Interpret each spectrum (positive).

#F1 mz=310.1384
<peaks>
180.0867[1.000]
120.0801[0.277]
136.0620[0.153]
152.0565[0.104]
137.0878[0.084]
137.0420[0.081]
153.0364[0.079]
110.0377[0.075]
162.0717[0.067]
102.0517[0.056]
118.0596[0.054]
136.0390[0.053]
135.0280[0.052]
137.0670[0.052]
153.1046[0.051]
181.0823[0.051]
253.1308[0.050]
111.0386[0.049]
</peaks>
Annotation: Formula candidates: C14H20N3O5+, score 0.19. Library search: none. Observed at 140 s.

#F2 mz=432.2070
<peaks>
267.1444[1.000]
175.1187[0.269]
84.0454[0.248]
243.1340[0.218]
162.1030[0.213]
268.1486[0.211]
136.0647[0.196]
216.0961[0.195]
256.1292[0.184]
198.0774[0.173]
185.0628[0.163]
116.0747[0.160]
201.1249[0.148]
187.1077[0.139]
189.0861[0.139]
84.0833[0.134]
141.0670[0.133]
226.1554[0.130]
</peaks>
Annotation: Best ion formula, uncertain: C20H31N3NaO6+. The call may need more than this one scan. Observed at 156 s.
Peaks:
  84.0454 C4H6NO+
  162.1030 C9H12N3+
  175.1187 C9H16N2Na+
  198.0774 C9H12NO4+
  267.1444 C15H20N2NaO+

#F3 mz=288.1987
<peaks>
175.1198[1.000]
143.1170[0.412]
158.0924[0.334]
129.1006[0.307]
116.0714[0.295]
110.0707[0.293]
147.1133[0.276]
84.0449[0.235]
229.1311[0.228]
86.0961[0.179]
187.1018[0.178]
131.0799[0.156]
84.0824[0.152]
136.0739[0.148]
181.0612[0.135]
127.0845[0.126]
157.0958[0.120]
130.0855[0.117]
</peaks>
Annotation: Fragments with one fitting formula: 131.0799 C5H11N2O2+, 116.0714 C5H10NO2+, 86.0961 C5H12N+, 84.0449 C4H6NO+. Commonly read as 86.0961 (leucine or isoleucine immonium), 84.0449 (glutamate or glutamine fragment), though other structures fit. No confident formula. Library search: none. Observed at 180 s.

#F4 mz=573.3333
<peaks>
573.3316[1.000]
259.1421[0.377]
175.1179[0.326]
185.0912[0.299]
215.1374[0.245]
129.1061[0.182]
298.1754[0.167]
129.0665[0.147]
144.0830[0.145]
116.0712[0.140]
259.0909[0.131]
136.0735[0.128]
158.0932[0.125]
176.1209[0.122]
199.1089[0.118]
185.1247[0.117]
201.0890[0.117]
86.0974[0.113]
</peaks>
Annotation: Fragments with one fitting formula: 116.0712 C5H10NO2+, 86.0974 C5H12N+. Commonly read as 86.0974 (leucine or isoleucine immonium), though other structures fit. No confident formula. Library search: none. Observed at 181 s.

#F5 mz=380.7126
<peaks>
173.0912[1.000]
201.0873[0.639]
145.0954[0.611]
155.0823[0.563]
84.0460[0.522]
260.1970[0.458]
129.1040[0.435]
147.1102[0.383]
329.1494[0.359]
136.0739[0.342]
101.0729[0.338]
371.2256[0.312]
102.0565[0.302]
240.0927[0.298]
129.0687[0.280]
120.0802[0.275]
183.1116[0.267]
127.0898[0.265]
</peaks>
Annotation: Fragments with one fitting formula: 145.0954 C6H13N2O2+. No confident formula. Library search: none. Observed at 193 s.

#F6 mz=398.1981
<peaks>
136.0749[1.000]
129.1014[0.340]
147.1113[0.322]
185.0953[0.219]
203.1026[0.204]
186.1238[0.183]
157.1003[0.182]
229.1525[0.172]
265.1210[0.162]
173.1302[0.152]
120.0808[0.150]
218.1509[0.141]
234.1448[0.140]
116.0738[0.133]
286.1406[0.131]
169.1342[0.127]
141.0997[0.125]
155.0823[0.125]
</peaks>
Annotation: Fragments with one fitting formula: 147.1113 C6H15N2O2+, 120.0808 C8H10N+. No confident formula. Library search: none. Observed at 197 s.

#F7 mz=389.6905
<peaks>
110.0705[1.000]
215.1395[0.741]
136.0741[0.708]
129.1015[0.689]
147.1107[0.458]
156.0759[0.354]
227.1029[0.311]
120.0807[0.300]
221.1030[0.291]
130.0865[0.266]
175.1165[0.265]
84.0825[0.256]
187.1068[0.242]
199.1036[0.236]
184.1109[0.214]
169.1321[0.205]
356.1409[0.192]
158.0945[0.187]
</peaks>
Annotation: Fragments with one fitting formula: 147.1107 C6H15N2O2+, 120.0807 C8H10N+. Commonly read as 120.0807 (phenylalanine immonium), though other structures fit. No confident formula. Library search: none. Observed at 199 s.

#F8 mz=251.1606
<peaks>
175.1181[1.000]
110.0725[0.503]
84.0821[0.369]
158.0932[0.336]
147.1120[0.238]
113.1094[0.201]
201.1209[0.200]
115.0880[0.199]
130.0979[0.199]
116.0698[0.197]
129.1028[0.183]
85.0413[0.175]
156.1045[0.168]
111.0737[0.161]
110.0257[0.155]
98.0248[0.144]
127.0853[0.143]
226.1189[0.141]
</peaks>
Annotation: Fragments with one fitting formula: 116.0698 C5H10NO2+, 115.0880 C5H11N2O+, 84.0821 C5H10N+. Commonly read as 84.0821 (lysine or pipecolate immonium), though other structures fit. No confident formula. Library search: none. Observed at 202 s.

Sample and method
Organism: Mus musculus
Instrument: maXis
Sample: extract: methanol-water (7:3); treatment: gavage of phenylalanocholic, leucocholic and tyrosocholic acid mix; health: healthy; background: antibiotic treated (ampicillin, vancomycin, neomycin, metronidazole); material: ileum; method: C18 reverse phase, ESI positive, maXis Impact HD
Study: Antibiotic Mice All Tissue
Keywords: Antibiotics, Bile Acids, Mice tissue
Repository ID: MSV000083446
